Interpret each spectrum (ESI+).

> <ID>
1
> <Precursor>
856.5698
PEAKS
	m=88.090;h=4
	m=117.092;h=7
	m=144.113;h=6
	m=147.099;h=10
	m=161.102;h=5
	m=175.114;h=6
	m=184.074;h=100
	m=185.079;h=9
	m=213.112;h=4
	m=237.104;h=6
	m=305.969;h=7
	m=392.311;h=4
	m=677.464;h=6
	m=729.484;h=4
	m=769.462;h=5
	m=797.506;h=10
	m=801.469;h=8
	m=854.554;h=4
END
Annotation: Ion formula probably C46H83NO11P+. This scan alone may not settle the call. Eluted at 9.0 min.
Assigned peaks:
  769.462: C41H70O11P+
  729.484: C43H70O7P+
  213.112: C11H17O4+
  117.092: C6H13O2+

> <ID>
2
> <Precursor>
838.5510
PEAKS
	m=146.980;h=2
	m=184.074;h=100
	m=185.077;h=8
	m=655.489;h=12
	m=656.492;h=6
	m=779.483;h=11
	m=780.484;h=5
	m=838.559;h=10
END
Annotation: Ion formula probably C46H81NO10P+. This scan alone may not settle the call. Eluted at 8.8 min.
Assigned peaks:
  838.559: precursor
  780.484: C42H71NO10P+
  779.483: C43H72O10P+

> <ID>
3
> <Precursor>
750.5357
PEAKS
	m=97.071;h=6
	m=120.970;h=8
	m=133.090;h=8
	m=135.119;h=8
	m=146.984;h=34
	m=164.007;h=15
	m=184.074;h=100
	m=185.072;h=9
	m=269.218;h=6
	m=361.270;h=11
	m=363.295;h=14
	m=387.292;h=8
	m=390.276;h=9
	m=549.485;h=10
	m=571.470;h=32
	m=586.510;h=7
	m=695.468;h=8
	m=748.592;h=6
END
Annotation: Ion formula probably C43H77NO7P+. Eluted at 8.1 min.
Assigned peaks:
  571.470: C37H63O4+
  390.276: C20H41NO4P+
  387.292: C25H39O3+
  363.295: C26H37N+•
  146.984: C4H4O4P+

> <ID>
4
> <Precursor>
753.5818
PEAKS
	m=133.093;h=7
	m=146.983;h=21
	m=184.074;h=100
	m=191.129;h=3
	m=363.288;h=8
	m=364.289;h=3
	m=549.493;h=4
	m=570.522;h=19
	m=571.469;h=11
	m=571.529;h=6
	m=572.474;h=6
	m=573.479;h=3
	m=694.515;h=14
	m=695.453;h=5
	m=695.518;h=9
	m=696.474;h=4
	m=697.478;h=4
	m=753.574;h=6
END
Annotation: Ion formula probably C41H83N2NaO6P+. Likely class: Sphingolipids. Eluted at 9.1 min.
Assigned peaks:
  694.515: C38H74NNaO6P+
  146.983: C2H5NaO4P+

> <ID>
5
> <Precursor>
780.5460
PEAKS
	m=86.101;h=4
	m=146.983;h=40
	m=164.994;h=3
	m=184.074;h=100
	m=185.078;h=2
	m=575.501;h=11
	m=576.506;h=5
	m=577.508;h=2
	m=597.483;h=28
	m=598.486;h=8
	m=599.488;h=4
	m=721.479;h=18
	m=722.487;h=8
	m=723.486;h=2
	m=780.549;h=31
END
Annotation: Ion formula probably C42H80NNaO8P+. Eluted at 8.7 min.
Assigned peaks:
  780.549: precursor
  721.479: C39H71NaO8P+
  146.983: C4H4O4P+

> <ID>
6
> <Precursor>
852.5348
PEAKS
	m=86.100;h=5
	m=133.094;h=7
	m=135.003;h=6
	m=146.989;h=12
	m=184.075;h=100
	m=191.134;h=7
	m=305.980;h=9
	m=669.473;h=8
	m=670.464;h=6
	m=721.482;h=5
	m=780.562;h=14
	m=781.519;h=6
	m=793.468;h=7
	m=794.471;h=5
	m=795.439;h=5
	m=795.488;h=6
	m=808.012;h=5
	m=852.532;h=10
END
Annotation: Ion formula probably C46H79NO11P+. Likely class: Glycerophospholipids. Eluted at 8.3 min.
Assigned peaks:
  852.532: precursor
  795.488: C43H72O11P+
  793.468: C43H70O11P+
  721.482: C41H70O8P+

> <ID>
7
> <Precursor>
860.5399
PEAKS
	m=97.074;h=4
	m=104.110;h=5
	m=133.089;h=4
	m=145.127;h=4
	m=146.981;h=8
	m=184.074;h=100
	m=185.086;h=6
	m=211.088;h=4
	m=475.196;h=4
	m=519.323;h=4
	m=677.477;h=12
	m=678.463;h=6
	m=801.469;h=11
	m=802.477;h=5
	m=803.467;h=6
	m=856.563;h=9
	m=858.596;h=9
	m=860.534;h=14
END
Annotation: Ion formula probably C48H79NO10P+. Likely class: Glycerophospholipids. Eluted at 8.9 min.
Assigned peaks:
  801.469: C45H70O10P+

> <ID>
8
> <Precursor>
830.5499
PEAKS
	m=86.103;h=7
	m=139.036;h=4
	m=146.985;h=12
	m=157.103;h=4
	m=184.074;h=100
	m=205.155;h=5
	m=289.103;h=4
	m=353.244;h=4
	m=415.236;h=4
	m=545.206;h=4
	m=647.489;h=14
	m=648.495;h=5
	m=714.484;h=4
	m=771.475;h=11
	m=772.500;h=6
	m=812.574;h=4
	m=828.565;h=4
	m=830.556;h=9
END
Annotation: Ion formula probably C44H81NO11P+. Eluted at 7.6 min.
Assigned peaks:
  830.556: precursor
  647.489: C39H67O7+
  353.244: C17H38O5P+
  289.103: C23H13+
  146.985: C4H4O4P+

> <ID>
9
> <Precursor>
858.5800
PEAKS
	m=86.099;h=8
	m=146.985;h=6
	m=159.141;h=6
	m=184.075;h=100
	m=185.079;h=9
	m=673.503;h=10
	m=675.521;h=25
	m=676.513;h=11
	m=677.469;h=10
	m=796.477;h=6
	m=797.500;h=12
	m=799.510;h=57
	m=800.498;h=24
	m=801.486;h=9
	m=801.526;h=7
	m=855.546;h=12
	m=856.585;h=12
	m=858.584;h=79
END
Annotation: Ion C46H85NO11P+, likely [M+H]+ of C46H84NO11P; structure open. Eluted at 8.4 min.
Ranked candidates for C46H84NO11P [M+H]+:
  CCCCCCCCCCCCCCCCCC(=O)OCC(COP(=O)([O-])OCC[N+](C)(C)C)OC(=O)CCCC=CCC1C2CC(OO2)C1C=CC(O)CCCCC: 4%
  CCC=CCC(C=CC1C2CC(OO2)C1CC=CCCCC(=O)OC(COCCCCCCCCCCCCCCCCCC)COP(=O)([O-])OCC[N+](C)(C)C)OO: 3%
  CCCCCCC=CCCCCCCCCCC(=O)OC(COC(=O)CCCCCCC1C(=O)CC(O)C1C=CC(O)CCCCC)COP(=O)([O-])OCC[N+](C)(C)C: 3%
  other: 90%
Assigned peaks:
  858.584: precursor
  801.526: C43H78O11P+
  799.510: C43H76O11P+
  676.513: C40H70NO7+
  675.521: C41H71O7+
  146.985: C4H4O4P+

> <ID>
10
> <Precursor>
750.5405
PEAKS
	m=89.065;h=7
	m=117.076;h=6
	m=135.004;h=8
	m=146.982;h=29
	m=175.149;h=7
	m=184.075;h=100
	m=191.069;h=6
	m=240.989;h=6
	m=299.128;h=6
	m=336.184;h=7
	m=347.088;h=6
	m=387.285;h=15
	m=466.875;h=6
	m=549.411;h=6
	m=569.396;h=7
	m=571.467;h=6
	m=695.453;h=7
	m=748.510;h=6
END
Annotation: Ion formula probably C43H77NO7P+. Eluted at 7.6 min.
Assigned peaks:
  569.396: C32H58O6P+
  549.411: C33H58O4P+
  240.989: C9H6O6P+
  191.069: C11H11O3+
  175.149: C13H19+

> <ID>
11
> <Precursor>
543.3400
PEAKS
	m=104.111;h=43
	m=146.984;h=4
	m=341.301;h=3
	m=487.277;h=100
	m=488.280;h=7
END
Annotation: Probably LPS 18:0, C24H48NO9P, as [M+NH4]+. This ion alone may not settle the call. Eluted at 7.3 min.
Assigned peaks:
  487.277: C20H44N2O9P+
  146.984: C4H4O4P+

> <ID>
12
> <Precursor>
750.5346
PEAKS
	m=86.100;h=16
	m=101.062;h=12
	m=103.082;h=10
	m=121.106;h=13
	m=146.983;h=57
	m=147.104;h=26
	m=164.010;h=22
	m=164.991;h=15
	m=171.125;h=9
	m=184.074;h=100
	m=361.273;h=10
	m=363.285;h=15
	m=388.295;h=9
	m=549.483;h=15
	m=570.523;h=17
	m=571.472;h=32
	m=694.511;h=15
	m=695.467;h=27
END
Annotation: Ion formula probably C43H77NO7P+. This scan alone may not settle the call. Eluted at 8.8 min.
Assigned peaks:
  571.472: C37H63O4+
  361.273: C23H37O3+
  164.010: C4H7NO4P+
  147.104: C10H13N+•
  146.983: C4H4O4P+

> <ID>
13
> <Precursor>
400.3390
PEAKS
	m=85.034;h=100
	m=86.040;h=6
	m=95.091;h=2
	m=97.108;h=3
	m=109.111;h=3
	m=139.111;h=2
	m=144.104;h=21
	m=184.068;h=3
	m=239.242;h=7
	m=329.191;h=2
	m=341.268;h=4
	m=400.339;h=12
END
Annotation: Ion formula C23H46NO4+; adduct and structure open. This scan alone may not settle the call. Much of the strong signal is not assigned to this ion. Eluted at 7.5 min.

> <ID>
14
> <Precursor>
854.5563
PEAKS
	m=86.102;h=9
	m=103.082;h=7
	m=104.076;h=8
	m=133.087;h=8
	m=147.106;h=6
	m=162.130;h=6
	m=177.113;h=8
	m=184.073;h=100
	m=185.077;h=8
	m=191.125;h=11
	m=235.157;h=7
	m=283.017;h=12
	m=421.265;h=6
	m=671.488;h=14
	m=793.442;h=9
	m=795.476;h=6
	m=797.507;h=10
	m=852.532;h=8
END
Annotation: Ion formula probably C48H82NNaO8P+. This scan alone may not settle the call. Eluted at 9.1 min.
Assigned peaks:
  797.507: C45H75NaO8P+

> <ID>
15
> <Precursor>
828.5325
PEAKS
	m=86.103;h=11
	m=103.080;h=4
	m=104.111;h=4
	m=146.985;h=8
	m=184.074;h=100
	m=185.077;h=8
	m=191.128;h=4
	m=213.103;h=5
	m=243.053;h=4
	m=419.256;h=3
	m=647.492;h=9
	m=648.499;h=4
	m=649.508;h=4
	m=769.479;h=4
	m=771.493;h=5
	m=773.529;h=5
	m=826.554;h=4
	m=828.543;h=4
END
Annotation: Ion formula probably C44H79NO11P+. Eluted at 8.9 min.
Ranked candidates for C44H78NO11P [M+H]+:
  CCCCCC=CCC1C(=CC2OC2CCCC(=O)OC(COC(=O)CCCCCCCCCCCCCCC)COP(=O)([O-])OCC[N+](C)(C)C)C(=O)CC1O: 30%
  CCC=CCC(O)C=CC1C2CC(OO2)C1CC=CCCCC(=O)OC(COC(=O)CCCCCCCCCCCCCCC)COP(=O)([O-])OCC[N+](C)(C)C: 6%
  other: 64%
Assigned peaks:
  828.543: precursor
  773.529: C42H78O10P+
  146.985: C4H4O4P+

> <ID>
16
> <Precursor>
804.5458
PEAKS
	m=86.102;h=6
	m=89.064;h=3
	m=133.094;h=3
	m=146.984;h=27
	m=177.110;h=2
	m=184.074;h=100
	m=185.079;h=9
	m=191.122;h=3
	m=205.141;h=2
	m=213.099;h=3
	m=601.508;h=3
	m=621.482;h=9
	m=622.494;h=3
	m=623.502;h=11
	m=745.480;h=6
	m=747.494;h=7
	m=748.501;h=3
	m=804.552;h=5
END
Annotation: Probably PC 38:7, C46H78NO8P, as [M+H]+. Eluted at 8.7 min.
Assigned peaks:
  804.552: precursor
  747.494: C43H72O8P+
  745.480: C43H70O8P+
  146.984: C4H4O4P+

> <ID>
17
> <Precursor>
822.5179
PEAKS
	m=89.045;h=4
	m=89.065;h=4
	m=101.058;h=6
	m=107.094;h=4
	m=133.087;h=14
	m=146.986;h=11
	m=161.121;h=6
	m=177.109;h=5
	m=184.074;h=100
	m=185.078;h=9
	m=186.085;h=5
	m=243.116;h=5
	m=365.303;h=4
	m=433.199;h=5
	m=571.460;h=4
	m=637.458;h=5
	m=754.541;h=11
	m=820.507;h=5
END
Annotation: A weak lead: PS 39:6, C45H76NO10P, [M+H]+. This scan alone may not settle the call. Eluted at 8.6 min.
Assigned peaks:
  571.460: C33H63O7+

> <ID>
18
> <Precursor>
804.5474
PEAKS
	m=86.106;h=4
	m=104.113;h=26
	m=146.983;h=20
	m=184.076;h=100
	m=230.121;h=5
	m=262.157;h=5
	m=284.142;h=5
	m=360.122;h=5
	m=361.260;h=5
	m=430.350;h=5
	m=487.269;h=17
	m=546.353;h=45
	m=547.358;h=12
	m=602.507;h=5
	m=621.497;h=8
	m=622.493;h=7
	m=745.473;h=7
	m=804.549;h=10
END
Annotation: Probably PC 38:7, C46H78NO8P, as [M+H]+. Eluted at 7.3 min.
Assigned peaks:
  804.549: precursor
  546.353: C28H53NO7P+
  430.350: C31H44N+

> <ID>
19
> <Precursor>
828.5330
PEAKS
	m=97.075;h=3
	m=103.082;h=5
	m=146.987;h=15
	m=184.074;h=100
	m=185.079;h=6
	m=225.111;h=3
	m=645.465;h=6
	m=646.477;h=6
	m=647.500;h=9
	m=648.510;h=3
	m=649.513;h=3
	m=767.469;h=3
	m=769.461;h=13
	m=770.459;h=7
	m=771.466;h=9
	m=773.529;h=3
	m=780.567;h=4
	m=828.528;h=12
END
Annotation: Ion formula probably C44H79NO11P+. Eluted at 8.4 min.
Ranked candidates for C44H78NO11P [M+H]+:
  CCCCCC=CCC1C(=CC2OC2CCCC(=O)OC(COC(=O)CCCCCCCCCCCCCCC)COP(=O)([O-])OCC[N+](C)(C)C)C(=O)CC1O: 41%
  other: 59%
Assigned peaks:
  770.459: C40H69NO11P+
  769.461: C41H70O11P+
  645.465: C39H66O5P+

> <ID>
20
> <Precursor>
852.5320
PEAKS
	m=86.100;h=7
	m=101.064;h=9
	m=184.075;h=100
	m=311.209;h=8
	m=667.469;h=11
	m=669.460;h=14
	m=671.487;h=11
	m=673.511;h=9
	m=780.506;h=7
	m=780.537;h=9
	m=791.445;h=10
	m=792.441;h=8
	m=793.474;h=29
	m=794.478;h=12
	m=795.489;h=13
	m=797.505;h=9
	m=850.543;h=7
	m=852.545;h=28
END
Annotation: Ion formula probably C46H79NO11P+. Eluted at 8.8 min.

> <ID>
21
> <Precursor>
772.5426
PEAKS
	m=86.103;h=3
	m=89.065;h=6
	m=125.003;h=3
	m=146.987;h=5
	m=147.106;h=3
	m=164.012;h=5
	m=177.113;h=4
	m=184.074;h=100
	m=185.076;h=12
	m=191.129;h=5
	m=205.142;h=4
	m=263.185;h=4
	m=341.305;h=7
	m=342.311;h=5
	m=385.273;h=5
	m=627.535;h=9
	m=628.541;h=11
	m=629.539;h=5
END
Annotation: Probably PC 34:3;O, C42H78NO9P, as [M+H]+. Eluted at 8.9 min.
Assigned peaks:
  628.541: C37H75NO4P+
  627.535: C41H71O4+
  341.305: C21H41O3+
  191.129: C9H19O4+

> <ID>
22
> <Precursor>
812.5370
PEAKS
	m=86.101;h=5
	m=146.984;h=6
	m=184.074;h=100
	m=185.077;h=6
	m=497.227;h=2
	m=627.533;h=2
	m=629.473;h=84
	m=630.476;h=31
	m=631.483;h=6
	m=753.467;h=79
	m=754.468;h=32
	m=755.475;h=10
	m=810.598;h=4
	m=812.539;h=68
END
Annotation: Ion formula probably C42H80NNaO10P+. Likely class: Glycerophospholipids. Eluted at 8.8 min.
Assigned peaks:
  812.539: precursor
  753.467: C39H71NaO10P+
  146.984: C4H4O4P+

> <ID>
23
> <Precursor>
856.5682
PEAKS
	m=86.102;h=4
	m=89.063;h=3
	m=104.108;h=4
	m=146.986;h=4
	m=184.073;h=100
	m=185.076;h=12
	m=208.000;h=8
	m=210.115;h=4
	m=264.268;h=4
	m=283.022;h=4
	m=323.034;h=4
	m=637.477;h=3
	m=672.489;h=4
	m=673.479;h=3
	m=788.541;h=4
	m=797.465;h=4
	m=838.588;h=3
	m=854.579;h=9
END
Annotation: Ion formula probably C46H83NO11P+. Eluted at 8.0 min.
Assigned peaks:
  208.000: C5H7NO6P+

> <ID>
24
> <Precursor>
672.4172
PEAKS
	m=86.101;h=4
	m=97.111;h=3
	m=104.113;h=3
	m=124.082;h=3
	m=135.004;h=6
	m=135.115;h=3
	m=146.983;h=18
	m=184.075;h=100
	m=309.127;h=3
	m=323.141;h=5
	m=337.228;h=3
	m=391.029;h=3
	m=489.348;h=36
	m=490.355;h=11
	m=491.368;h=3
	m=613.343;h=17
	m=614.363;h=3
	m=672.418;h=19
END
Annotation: Ion formula probably C33H64NNaO9P+. Eluted at 7.7 min.
Assigned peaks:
  672.418: precursor
  146.983: C2H5NaO4P+

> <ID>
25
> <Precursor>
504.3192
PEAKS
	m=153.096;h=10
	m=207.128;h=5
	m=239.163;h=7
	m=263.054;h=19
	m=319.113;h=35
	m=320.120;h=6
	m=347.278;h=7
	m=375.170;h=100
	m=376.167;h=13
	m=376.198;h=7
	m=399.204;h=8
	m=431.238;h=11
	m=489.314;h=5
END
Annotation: Tentatively CC(C)(C)c1cc2c(c(C(C)(C)C)c1)OP(=O)(O)Oc1c(cc(C(C)(C)C)cc1C(C)(C)C)C2 (C29H43O4P, [M+NH4]+). This scan alone may not settle the call. Eluted at 8.9 min.
Ranked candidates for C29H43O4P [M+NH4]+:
  CC(C)(C)c1cc2c(c(C(C)(C)C)c1)OP(=O)(O)Oc1c(cc(C(C)(C)C)cc1C(C)(C)C)C2: 57%
  other: 43%
Assigned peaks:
  431.238: C25H36O4P+
  376.167: C20H27NO4P+
  375.170: C21H28O4P+

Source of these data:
Species: Mus musculus
Acquired on: maXis 4G
Study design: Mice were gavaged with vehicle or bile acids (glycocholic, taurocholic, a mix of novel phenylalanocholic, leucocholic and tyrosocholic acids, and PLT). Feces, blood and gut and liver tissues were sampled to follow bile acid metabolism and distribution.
Extract: methanol-water (7:3)
Treatment: taurocholic acid gavage
Material: blood
Study: Bile acids gavage experiment
Keywords: bile acids, mice
